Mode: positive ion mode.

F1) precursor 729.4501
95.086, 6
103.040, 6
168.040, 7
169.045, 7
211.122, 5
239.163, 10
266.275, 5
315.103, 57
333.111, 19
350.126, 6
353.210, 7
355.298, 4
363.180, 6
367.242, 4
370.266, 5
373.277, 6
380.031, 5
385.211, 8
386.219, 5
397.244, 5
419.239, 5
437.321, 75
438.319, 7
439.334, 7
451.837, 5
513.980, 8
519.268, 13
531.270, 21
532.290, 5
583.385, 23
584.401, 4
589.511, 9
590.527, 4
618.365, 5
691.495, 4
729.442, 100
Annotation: C36H66NaO13+; most likely C36H66O13 as [M+Na]+. No structure assigned. A better scan would help confirm this. Confidence 0.76. Eluted at 5.9 min.
Annotated peaks: m/z 729.442 C36H66NaO13+ precursor | m/z 419.239 C22H36NaO6+ | m/z 397.244 C18H37O9+ | m/z 373.277 C24H37O3+ | m/z 169.045 C6H10NaO4+ | m/z 103.040 C4H7O3+ | m/z 95.086 C7H11+
Ranked candidates for C36H66O13 [M+Na]+: CCCCCCCCCCCC(CC(=O)OC(CCCCCCC)CC(=O)O)OC1OC(C)C(O)C(O)C1OC1OC(C)C(O)C(O)C1O (in silico) 0.14 | not listed 0.86

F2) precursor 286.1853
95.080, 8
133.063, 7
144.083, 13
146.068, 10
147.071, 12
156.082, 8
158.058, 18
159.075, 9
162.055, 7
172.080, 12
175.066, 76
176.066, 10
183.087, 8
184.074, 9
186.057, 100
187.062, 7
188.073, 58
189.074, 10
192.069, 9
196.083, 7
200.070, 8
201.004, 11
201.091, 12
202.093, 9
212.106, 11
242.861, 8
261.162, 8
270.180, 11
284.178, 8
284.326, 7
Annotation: Probably not a sample metabolite as such: calcium adduct ion, CaC15H29NNa+. A better scan would help confirm this. Confidence 0.66. Eluted at 6.0 min.

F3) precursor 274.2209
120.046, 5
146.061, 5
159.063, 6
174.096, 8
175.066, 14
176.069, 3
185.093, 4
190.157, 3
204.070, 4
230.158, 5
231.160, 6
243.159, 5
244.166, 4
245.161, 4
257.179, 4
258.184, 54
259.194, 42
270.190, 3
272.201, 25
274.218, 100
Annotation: Tentative composition C18H28NO+. Confidence 0.78. Eluted at 6.1 min.
Annotated peaks: m/z 274.218 C18H28NO+ precursor | m/z 258.184 C17H24NO+ (loss of CH4) | m/z 146.061 C9H8NO+ | m/z 120.046 C7H6NO+

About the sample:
Organism: Pseudomonas aeruginosa
Acquired on: microTOF LC
Strain: PA14
Genotype: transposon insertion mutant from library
Extract: ethyl acetate/methanol
Study: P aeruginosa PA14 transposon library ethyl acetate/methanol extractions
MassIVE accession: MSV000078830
